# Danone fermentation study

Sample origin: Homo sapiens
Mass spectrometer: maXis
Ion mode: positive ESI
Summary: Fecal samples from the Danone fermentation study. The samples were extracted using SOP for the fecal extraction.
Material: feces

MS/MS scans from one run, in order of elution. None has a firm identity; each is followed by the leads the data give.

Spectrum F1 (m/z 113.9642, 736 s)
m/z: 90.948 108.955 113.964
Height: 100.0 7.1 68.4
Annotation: Reads as iron adduct ion (FeC2H4NO+).

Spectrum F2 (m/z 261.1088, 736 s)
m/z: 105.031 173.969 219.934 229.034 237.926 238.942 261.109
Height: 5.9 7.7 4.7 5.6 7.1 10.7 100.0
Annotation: Best ion formula, uncertain: C13H18NaO4+. This ion alone may not settle the call.

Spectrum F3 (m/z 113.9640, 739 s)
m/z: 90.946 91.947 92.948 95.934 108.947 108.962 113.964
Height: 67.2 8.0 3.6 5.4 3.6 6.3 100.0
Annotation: Reads as inorganic or metal-containing ion.

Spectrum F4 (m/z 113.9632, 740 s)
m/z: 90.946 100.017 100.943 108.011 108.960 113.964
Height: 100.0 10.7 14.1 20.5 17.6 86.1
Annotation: Reads as inorganic or metal-containing ion.

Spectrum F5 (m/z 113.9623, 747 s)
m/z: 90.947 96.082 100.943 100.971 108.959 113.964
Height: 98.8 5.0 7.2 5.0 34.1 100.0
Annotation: Reads as inorganic or metal-containing ion. A better scan would help confirm this.

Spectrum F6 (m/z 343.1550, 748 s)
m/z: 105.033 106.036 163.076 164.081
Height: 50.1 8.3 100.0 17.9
label: [C7H5O+] - [C10H11O2+] -
Annotation: [M+H]+ of C20H22O5; probably Di(propylene glycol) dibenzoate, CC(COCC(C)OC(=O)c1ccccc1)OC(=O)c1ccccc1 or a near isomer. A better scan would help confirm this.
Structure candidates for C20H22O5 [M+H]+, most likely first: Di(propylene glycol) dibenzoate, CC(COCC(C)OC(=O)c1ccccc1)OC(=O)c1ccccc1: 0.40; 2-(2-benzoyloxypropoxy)propyl benzoate, CC(COC(=O)c1ccccc1)OCC(C)OC(=O)c1ccccc1: 0.09; 3-(3-benzoyloxypropoxy)propyl benzoate, O=C(OCCCOCCCOC(=O)c1ccccc1)c1ccccc1: 0.08; 2-(1-benzoyloxypropan-2-yloxy)propyl benzoate, CC(COC(=O)c1ccccc1)OC(C)COC(=O)c1ccccc1: 0.07; none of these: 0.36

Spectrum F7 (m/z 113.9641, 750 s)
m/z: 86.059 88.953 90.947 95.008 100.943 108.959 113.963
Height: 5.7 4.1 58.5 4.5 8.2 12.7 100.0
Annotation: Reads as inorganic or metal-containing ion.

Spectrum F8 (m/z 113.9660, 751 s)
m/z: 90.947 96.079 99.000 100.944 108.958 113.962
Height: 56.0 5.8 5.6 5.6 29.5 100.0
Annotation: Reads as iron adduct ion (FeC2H4NO+).

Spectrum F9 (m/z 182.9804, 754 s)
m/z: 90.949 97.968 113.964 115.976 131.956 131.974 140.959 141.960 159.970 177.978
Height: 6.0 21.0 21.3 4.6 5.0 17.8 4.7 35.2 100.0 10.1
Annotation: Reads as inorganic or metal-containing ion.

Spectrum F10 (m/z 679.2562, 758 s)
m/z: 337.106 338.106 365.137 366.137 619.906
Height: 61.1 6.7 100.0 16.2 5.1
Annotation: Formula candidates: C31H44NaO15+, score 0.11. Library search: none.

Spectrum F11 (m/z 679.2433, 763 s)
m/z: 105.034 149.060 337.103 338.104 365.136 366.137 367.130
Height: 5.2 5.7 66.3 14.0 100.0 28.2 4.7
label: [C7H5O+] - [C8H17N8O5S+] - - [C18H24NO5S+] -
Annotation: Best ion formula, uncertain: C35H35N8O5S+. A better scan would help confirm this.
Structure candidates for C35H34N8O5S [M+H]+, most likely first: [C-]#[N+]C(=Cc1cc2c(s1)-c1ccc(N(C)CCOC(=O)NCc3ccc(COc4nc(N)nc5nc[nH]c45)cc3)cc1C2(C)C)C(=O)OC: 0.21; COC(=O)C(C#N)=Cc1cc2c(s1)-c1ccc(N(C)CCOC(=O)NCc3ccc(COc4nc(N)nc5nc[nH]c45)cc3)cc1C2(C)C: 0.10; none of these: 0.69

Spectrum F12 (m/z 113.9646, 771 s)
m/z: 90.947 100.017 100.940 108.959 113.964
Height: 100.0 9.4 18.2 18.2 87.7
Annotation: Reads as iron adduct ion (FeC2H4NO+).

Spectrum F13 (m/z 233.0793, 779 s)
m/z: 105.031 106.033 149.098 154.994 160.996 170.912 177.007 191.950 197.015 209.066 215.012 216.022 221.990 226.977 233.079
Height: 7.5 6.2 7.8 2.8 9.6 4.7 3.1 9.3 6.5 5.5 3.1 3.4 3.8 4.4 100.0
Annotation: Best ion formula, uncertain: C11H14NaO4+. A better scan would help confirm this.
